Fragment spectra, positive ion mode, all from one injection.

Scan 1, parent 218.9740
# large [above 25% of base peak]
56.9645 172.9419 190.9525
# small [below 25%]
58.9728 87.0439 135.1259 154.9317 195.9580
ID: Reads as inorganic or metal-containing ion. Elutes at 778 s. Energy setting: 35.

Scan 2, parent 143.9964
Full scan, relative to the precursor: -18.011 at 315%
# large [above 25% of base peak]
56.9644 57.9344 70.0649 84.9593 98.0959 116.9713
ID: Reads as inorganic or metal-containing ion. Elutes at 778 s. Energy setting: 35.

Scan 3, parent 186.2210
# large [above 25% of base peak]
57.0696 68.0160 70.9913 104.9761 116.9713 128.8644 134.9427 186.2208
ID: Tentative composition C12H28N+. Some main peaks are unassigned, so the spectrum may be mixed. Elutes at 778 s. Energy setting: 35.

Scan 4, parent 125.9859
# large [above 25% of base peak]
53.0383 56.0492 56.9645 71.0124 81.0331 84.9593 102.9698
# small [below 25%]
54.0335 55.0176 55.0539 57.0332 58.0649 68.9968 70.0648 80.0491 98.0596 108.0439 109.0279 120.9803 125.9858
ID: No annotation. The spectrum may be mixed. Elutes at 779 s. Energy setting: 35.

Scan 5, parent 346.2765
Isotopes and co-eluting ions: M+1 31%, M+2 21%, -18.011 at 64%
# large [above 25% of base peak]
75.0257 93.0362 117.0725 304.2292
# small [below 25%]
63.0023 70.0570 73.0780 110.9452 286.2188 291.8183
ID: Precursor loses C3H6 to 304.2292. Candidate ion formulas, none certain: C19H40NO2S+, score 0.69. If right, neutral C19H39NO2S, [M+H]+. If C19H40NO2S+: fragments: 304.2292 C16H34NO2S+, 286.2188 C16H32NOS+, 117.0725 C6H13S+, 93.0362 C3H9OS+, 75.0257 C3H7S+. Elutes at 779 s. Energy setting: 35.

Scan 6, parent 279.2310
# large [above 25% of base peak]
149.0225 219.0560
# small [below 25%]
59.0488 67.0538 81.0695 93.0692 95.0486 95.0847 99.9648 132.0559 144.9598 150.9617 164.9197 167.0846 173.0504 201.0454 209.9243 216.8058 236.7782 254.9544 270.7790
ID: The ion is C18H31O2+. This ion alone may not settle the call. The spectrum may be mixed. Elutes at 779 s. Energy setting: 35.

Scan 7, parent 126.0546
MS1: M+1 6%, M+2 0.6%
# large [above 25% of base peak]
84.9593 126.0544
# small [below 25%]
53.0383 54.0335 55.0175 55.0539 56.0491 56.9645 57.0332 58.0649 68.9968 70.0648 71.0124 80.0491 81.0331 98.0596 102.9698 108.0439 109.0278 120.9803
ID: Ion C6H8NO2+, likely [M+H]+ of C6H7NO2; structure open. Elutes at 779 s. Energy setting: 35.

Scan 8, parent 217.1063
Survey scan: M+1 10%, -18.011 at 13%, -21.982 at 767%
# large [above 25% of base peak]
55.0541 [C4H7+ (loss of C6H10O5)] 83.0487 [C5H7O+ (loss of C5H10O4)] 104.8902 149.0789 155.0697 [C8H11O3+ (loss of C2H6O2)] 173.0795 [C8H13O4+ (loss of C2H4O)]
ID: Ion C10H17O5+, likely [M+H]+ of C10H16O5; structure open. Elutes at 779 s. Energy setting: 35.

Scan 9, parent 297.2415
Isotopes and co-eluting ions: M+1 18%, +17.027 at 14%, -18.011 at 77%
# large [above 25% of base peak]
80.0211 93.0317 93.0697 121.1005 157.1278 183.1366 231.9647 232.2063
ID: Tentatively the lipid FA 18:2;O (C18H32O3, [M+H]+). Some main peaks are unassigned, so the spectrum may be mixed. Elutes at 780 s. Energy setting: 35.

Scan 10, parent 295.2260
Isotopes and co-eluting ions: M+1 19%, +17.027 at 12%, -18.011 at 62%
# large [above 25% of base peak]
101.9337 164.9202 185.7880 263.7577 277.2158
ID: The ion is C18H31O3+. Some main peaks are unassigned, so the spectrum may be mixed. Elutes at 780 s. Energy setting: 35.

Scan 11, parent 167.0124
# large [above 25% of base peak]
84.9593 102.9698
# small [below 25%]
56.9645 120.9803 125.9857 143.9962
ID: Reads as inorganic or metal-containing ion. Elutes at 780 s. Energy setting: 35.

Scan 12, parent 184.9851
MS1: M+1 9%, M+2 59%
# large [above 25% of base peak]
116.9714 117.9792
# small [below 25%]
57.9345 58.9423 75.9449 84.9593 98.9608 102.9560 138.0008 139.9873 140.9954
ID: Reads as inorganic or metal-containing ion. Elutes at 780 s. Energy setting: 35.

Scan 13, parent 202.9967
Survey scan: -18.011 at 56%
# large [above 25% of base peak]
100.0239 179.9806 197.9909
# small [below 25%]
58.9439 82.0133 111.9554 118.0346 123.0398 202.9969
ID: Probably not a sample metabolite as such: magnesium adduct ion, MgC4H7N2O4S+. Elutes at 781 s. Energy setting: 35.

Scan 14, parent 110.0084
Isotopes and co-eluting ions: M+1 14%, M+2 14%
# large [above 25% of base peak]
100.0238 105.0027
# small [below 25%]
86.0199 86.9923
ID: Probably not a sample metabolite as such: magnesium adduct ion, MgC3H4NO2+. Elutes at 781 s. Energy setting: 35.

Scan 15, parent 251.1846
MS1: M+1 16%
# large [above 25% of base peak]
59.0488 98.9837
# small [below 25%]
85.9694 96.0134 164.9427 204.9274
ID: The ion is C12H27O5+. A better scan would help confirm this. Some main peaks are unassigned, so the spectrum may be mixed. Elutes at 781 s. Energy setting: 35.

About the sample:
Organism or sample type: Homo sapiens
Acquired on: Obitrap ID-X Tribrid
Sample metadata: material: tibial bone; clinical group: deceased body donor; decomposition stage: Skeletonised; method: HILIC, positive ESI, metabolomics; time: 872 days post-mortem
Study: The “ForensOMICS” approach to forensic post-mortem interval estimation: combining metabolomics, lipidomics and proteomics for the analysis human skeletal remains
